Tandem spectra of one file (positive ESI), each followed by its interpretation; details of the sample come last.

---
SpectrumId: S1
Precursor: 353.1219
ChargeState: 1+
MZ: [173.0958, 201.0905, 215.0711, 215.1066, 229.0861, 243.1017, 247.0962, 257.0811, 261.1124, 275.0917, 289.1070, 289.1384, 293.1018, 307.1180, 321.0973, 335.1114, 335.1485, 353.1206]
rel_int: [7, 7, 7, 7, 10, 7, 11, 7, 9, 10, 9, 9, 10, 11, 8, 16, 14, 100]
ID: Precursor loses H2O to 335.1114, C2H4O2 to 293.1018, CH2O2 + H2O to 289.1070. Observed at 4.7 min.

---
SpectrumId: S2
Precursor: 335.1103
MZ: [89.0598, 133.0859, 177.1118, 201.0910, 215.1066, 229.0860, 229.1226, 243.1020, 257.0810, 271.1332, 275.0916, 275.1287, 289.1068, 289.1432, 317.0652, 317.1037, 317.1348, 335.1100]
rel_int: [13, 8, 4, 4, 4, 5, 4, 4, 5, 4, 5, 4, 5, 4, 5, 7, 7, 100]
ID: By mass alone: 133.0859 C6H13O3+, 89.0598 C4H9O2+. Observed at 4.7 min.

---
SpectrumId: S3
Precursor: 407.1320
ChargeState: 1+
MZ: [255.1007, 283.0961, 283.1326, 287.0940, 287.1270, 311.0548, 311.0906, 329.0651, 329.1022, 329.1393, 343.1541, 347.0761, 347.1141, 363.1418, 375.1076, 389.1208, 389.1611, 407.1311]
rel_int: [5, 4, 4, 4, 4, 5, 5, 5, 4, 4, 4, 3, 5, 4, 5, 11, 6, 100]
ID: Precursor loses H2O to 389.1208, CO2 to 363.1418. Observed at 4.7 min.

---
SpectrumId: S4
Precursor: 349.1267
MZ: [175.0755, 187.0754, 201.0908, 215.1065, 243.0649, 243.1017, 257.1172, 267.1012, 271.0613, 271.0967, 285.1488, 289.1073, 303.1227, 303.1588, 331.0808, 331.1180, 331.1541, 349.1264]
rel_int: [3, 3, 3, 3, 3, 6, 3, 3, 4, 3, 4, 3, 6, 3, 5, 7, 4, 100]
ann: ["C11H11O2+", "C12H11O2+", "C13H13O2+", "C14H15O2+", "C14H11O4+", "C15H15O3+", "C16H17O3+", "C17H15O3+", null, "C16H15O4+", null, "C16H17O5+", "C17H19O5+", null, null, "C18H19O6+", null, "C18H21O7+ (precursor)"]
ID: Best ion formula, uncertain: C18H21O7+. A better scan would help confirm this. Observed at 4.7 min.

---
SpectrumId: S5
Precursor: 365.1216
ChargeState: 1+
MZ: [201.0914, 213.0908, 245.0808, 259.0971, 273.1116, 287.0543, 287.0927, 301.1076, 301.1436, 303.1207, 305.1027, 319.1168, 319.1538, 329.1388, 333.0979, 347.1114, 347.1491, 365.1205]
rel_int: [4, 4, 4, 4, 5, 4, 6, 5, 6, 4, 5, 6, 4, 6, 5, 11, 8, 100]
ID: Precursor loses H2O to 347.1114, CH2O2 to 319.1168. Observed at 4.8 min.

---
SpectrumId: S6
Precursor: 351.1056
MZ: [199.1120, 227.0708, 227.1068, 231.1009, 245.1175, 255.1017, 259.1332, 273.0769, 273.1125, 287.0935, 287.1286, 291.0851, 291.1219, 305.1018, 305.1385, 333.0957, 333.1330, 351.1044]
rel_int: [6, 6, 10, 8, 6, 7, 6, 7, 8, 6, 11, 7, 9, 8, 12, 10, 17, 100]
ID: Precursor loses H2O to 333.0957, C2H4O2 to 291.0851. Observed at 4.8 min.

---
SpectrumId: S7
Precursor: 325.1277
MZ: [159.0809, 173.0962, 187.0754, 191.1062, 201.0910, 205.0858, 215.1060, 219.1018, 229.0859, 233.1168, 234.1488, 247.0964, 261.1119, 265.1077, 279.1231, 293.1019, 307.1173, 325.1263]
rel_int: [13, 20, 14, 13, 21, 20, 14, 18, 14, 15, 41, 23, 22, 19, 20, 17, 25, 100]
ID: Precursor loses H2O to 307.1173, CH2O2 to 279.1231, C2H4O2 to 265.1077, CH2O2 + H2O to 261.1119. Observed at 4.8 min.

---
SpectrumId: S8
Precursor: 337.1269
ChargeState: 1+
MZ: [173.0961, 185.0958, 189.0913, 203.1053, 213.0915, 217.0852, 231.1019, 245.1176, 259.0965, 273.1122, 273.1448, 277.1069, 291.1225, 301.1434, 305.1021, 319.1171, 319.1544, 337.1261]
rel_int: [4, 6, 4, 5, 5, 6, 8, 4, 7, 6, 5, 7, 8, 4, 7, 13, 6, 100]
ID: Precursor loses H2O to 319.1171, CH2O2 to 291.1225, C2H4O2 to 277.1069. Ranked ion formulas (unconfirmed): C16H18N4NaO3+ (75% of fragment height). Observed at 4.8 min.

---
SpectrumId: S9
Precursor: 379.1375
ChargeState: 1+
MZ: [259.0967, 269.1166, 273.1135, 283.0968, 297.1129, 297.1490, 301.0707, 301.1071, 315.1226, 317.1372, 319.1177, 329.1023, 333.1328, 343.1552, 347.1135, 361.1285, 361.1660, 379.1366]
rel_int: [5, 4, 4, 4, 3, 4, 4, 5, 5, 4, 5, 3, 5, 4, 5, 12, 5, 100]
ann: ["C15H15O4+", "C17H17O3+", null, "C17H15O4+", "C18H17O4+", null, "C16H13O6+", "C17H17O5+", "C18H19O5+", null, "C17H19O6+", "C18H17O6+", "C18H21O6+", null, "C18H19O7+", "C19H21O7+", null, "C19H23O8+ (precursor)"]
ID: Best ion formula, uncertain: C19H23O8+. Observed at 4.8 min.

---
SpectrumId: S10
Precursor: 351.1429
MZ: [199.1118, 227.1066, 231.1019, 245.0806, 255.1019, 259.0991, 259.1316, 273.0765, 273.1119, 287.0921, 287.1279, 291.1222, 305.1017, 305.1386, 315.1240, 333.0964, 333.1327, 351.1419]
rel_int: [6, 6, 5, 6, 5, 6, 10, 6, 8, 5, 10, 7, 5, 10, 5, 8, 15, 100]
ann: ["C14H15O+", "C15H15O2+", "C14H15O3+", "C14H13O4+", "C16H15O3+", null, null, "C15H13O5+", "C16H17O4+", "C16H15O5+", "C17H19O4+", "C16H19O5+", "C16H17O6+", "C17H21O5+", null, null, "C18H21O6+", "C18H23O7+ (precursor)"]
ID: Likely formula C18H22O7 ([M+H]+, ion C18H23O7+). A better scan would help confirm this. Observed at 4.8 min.

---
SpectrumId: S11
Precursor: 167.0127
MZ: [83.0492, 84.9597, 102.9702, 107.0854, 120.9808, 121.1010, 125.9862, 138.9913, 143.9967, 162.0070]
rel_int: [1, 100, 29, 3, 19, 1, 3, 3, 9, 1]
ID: Likely inorganic or metal-containing ion. Observed at 4.8 min.

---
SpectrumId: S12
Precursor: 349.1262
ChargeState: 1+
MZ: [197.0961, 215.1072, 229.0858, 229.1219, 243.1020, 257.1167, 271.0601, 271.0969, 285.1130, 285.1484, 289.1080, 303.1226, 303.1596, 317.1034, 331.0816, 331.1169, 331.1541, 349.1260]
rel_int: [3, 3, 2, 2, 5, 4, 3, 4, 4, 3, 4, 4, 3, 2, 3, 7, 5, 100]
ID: Best ion formula, uncertain: C16H22NaO7+. Observed at 4.8 min.

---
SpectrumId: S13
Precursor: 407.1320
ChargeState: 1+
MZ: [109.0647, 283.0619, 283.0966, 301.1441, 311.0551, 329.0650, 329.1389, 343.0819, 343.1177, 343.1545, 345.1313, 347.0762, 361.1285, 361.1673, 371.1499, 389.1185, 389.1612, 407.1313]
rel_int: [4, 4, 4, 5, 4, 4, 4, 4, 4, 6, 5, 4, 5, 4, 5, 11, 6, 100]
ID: Best ion formula, uncertain: C18H24NaO9+. Another ion of the same compound would help confirm this. Observed at 4.9 min.

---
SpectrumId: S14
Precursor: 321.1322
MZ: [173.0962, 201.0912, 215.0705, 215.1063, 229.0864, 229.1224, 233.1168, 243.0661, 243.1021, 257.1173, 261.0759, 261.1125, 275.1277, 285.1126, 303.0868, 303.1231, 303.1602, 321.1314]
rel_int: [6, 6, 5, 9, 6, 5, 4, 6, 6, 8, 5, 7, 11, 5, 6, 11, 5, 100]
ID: Precursor loses CH2O2 to 275.1277, CH2O2 + H2O to 257.1173. Ranked ion formulas (unconfirmed): C17H21O6+ (90% of fragment height). Top candidate: [M+H]+ of C17H20O6. Assuming C17H21O6+: peaks explained: 303.1231 C17H19O5+, 285.1126 C17H17O4+, 275.1277 C16H19O4+, 261.1125 C15H17O4+, 261.0759 C14H13O5+, 257.1173 C16H17O3+, 243.1021 C15H15O3+, 243.0661 C14H11O4+, 233.1168 C14H17O3+, 229.1224 C15H17O2+, 229.0864 C14H13O3+, 215.1063 C14H15O2+, 215.0705 C13H11O3+, 201.0912 C13H13O2+, 173.0962 C12H13O+. Observed at 4.9 min.

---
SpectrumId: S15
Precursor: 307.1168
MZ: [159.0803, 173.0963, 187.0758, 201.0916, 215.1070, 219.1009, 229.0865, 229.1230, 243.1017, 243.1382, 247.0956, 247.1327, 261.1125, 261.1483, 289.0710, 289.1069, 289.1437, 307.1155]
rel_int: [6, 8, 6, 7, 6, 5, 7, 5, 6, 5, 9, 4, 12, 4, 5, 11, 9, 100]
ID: Precursor loses H2O to 289.1069, CH2O2 to 261.1125, C2H4O2 to 247.0956, CH2O2 + H2O to 243.1017. Observed at 4.9 min.

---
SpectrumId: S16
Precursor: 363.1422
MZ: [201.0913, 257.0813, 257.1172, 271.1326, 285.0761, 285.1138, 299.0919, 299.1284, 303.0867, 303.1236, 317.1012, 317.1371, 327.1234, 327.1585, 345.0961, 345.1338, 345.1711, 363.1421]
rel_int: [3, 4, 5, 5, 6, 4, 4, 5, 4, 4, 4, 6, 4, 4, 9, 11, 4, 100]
ann: ["C13H13O2+", "C15H13O4+", "C16H17O3+", "C17H19O3+", "C16H13O5+", null, "C17H15O5+", "C18H19O4+", "C16H15O6+", "C17H19O5+", "C17H17O6+", null, "C19H19O5+", null, null, "C19H21O6+", null, "C19H23O7+ (precursor)"]
ID: Best ion formula, uncertain: C19H23O7+. A better scan would help confirm this. Observed at 4.9 min.
Chance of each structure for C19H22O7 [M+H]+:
  0.11 Nagilactone C, CC(C)c1oc(=O)cc2c1C(O)C1OC(=O)C3(C)C(O)C4OC4C2(C)C13
  0.06 C=C1CC23CC1(O)CCC2C1C2OC(=O)OC(C)(C4OC24)C1C3C(=O)O
  0.83 none of these

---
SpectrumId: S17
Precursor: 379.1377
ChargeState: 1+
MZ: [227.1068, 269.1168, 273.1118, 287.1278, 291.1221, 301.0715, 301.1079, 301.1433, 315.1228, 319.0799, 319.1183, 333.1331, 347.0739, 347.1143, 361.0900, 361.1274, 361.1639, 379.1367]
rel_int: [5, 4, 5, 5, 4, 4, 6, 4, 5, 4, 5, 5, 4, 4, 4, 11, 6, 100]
ann: ["C15H15O2+", "C17H17O3+", "C16H17O4+", "C17H19O4+", "C16H19O5+", "C16H13O6+", "C17H17O5+", "C18H21O4+", "C18H19O5+", null, "C17H19O6+", "C18H21O6+", null, null, null, "C19H21O7+", null, "C19H23O8+ (precursor)"]
ID: The ion is C19H23O8+. A better scan would help confirm this. Observed at 4.9 min.

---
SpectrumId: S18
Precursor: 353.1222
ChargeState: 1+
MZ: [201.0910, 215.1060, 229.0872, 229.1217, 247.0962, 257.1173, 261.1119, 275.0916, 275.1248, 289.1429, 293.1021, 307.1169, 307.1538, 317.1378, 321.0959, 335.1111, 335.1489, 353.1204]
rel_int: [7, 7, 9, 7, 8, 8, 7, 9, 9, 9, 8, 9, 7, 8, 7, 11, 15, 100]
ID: Precursor loses H2O to 335.1111, CH4O to 321.0959, CH2O2 to 307.1169, C2H4O2 to 293.1021. Observed at 4.9 min.

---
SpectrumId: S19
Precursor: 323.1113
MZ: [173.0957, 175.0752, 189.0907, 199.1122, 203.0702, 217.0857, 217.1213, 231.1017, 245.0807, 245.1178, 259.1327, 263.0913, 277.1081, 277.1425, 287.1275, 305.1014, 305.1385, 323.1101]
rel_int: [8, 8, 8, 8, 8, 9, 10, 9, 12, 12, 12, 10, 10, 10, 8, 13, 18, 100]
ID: Precursor loses H2O to 305.1014, C2H4O2 to 263.0913. Observed at 4.9 min.

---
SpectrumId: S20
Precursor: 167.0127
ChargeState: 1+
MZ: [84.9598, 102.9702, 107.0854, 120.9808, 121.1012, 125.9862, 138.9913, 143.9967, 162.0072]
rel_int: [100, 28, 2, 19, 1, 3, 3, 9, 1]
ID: Likely inorganic or metal-containing ion. Observed at 4.9 min.

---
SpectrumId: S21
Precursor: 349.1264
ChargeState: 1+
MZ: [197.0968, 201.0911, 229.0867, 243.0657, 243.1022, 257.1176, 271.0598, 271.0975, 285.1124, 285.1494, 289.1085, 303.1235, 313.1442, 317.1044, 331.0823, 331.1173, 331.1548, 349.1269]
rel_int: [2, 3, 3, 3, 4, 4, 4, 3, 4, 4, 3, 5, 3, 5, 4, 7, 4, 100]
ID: No confident match or formula. Observed at 4.9 min.

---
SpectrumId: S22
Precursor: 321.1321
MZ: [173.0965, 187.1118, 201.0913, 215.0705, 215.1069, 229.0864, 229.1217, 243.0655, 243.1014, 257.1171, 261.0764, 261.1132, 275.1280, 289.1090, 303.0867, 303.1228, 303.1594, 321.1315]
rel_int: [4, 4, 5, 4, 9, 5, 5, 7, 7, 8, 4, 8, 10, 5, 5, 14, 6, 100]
ann: ["C12H13O+", "C13H15O+", "C13H13O2+", "C13H11O3+", "C14H15O2+", "C14H13O3+", "C15H17O2+", "C14H11O4+", "C15H15O3+", "C16H17O3+", "C14H13O5+", "C15H17O4+", "C16H19O4+", null, null, "C17H19O5+", null, "C17H21O6+ (precursor)"]
ID: Likely formula C17H20O6 ([M+H]+, ion C17H21O6+). Observed at 5.0 min.

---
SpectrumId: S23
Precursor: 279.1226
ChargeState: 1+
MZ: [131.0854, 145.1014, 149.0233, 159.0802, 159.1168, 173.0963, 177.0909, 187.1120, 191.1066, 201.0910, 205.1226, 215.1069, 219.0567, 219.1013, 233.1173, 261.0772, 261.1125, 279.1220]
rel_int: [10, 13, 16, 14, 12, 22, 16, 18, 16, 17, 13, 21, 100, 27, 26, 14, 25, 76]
ann: ["C10H11+", "C11H13+", "C8H5O3+", "C11H11O+", "C12H15+", "C12H13O+", "C11H13O2+", "C13H15O+", "C12H15O2+", "C13H13O2+", "C13H17O2+", "C14H15O2+", null, "C13H15O3+", "C14H17O3+", null, "C15H17O4+", "C15H19O5+ (precursor)"]
ID: The ion is C15H19O5+. Observed at 5.0 min.

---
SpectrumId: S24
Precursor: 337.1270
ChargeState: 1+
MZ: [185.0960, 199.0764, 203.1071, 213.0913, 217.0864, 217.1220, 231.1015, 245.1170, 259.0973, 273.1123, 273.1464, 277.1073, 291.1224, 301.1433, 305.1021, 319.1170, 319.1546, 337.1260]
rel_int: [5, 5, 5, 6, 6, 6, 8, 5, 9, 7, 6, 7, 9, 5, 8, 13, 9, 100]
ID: Precursor loses H2O to 319.1170, CH4O to 305.1021, CH2O2 to 291.1224. Observed at 5.0 min.

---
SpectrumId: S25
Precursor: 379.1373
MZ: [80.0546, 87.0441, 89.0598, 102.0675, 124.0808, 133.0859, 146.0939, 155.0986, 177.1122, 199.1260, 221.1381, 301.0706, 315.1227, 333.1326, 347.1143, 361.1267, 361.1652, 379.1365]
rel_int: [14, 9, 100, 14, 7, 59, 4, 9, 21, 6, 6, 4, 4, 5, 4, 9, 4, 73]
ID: By mass alone: 133.0859 C6H13O3+, 89.0598 C4H9O2+, 87.0441 C4H7O2+. Observed at 5.0 min.

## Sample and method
Source given for the study: environmental samples
MS platform: Q Exactive
Study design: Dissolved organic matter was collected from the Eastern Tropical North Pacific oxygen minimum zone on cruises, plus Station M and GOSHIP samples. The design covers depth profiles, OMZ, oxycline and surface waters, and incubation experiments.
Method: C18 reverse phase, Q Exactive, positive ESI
Extract: solid phase extraction (PPL), methanol
Material: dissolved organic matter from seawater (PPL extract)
Project: Lab ETNP 2017 and 2018
Repository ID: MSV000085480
